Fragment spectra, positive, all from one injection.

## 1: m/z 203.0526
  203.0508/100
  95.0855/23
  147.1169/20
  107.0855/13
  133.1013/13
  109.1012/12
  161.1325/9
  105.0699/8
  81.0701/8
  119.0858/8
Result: Fragments with one fitting formula: 105.0699 C8H9+. No formula scored well. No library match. Eluted at 9.0 min.

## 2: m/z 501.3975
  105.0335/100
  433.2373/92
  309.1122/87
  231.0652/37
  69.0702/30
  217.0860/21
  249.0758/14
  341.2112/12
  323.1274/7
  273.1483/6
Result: Tentative composition C28H54NO6+. The selected precursor is its M+1 isotope peak. Eluted at 9.1 min.

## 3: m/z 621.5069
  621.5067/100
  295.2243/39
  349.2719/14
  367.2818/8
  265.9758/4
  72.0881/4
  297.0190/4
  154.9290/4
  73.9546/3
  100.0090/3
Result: Ranked ion formulas (unconfirmed): C36H70NaO6+ (56% of fragment height). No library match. Eluted at 9.3 min.

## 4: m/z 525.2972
  333.1096/100 <C19H18NaO4+>
  332.1006/22
  277.0476/22 <C15H10NaO4+>
  401.1731/15 <C24H26NaO4+>
  413.1716/14 <C25H26NaO4+>
  456.2254/13
  289.0472/13 <C16H10NaO4+>
  387.1573/11 <C23H24NaO4+>
  457.2318/8
  317.0790/7 <C18H14NaO4+>
Result: Likely formula C33H42O4 ([M+Na]+, ion C33H42NaO4+). Confidence 0.86. Eluted at 10.0 min.

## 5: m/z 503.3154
  255.0650/100 <C15H11O4+>
  311.1281/63 <C19H19O4+>
  379.1904/63 <C24H27O4+>
  195.0289/40
  105.0336/17 <C7H5O+>
  219.1021/7 <C13H15O3+>
  109.9138/5
  67.9197/4
  275.1061/4 <C19H15O2+>
  136.0382/4
Result: Tentative composition C33H43O4+. Confidence 0.83. Eluted at 10.1 min.

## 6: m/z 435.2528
  255.0648/100 <C15H11O4+>
  311.1274/69 <C19H19O4+>
  195.0284/50
  379.1906/28 <C24H27O4+>
  105.0338/6 <C7H5O+>
  177.0177/6 <C9H5O4+>
  361.4075/4
  419.2140/4
  193.9280/4
  199.8301/4
Result: Likely formula C28H34O4 ([M+H]+, ion C28H35O4+). Confidence 0.72. Eluted at 10.1 min.

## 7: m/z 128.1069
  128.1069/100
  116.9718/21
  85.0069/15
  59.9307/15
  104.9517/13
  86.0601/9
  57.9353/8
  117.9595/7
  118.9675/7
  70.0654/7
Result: Tentative composition C7H14NO+. Eluted at 11.9 min.

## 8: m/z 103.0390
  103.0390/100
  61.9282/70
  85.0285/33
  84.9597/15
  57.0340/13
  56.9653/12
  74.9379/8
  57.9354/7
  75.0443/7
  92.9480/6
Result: Likely formula C4H6O3 ([M+H]+, ion C4H7O3+). Eluted at 12.0 min.

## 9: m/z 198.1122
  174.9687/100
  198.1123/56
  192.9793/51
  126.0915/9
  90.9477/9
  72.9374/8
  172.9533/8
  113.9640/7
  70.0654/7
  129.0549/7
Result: Tentative composition C10H16NO3+. This ion alone may not settle the call. Much of the strong signal is not assigned to this ion. Eluted at 12.1 min.

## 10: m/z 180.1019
  180.1018/100 <precursor>
  162.0914/98 <C10H12NO+>
  113.9637/41
  112.0758/40 <C6H10NO+>
  138.0914/33 <C8H12NO+>
  131.9742/21
  69.0338/19 <C4H5O+>
  108.0444/15 <C6H6NO+>
  56.9652/15
  120.0807/15 <C8H10N+>
Result: Likely formula C10H13NO2 ([M+H]+, ion C10H14NO2+). Confidence 0.84. Eluted at 12.1 min.

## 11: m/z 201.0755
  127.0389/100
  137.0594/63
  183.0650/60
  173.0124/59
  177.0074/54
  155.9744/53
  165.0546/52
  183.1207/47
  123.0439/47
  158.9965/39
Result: Losses from the precursor: H2O to 183.0650, 2 H2O to 165.0546, CH2O2 + H2O to 137.0594. Fragments with one fitting formula: 127.0389 C6H7O3+, 123.0439 C7H7O2+. No formula scored well. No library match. Eluted at 12.2 min.

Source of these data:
Source given for the study: environmental samples
Instrument: Q Exactive
Preparation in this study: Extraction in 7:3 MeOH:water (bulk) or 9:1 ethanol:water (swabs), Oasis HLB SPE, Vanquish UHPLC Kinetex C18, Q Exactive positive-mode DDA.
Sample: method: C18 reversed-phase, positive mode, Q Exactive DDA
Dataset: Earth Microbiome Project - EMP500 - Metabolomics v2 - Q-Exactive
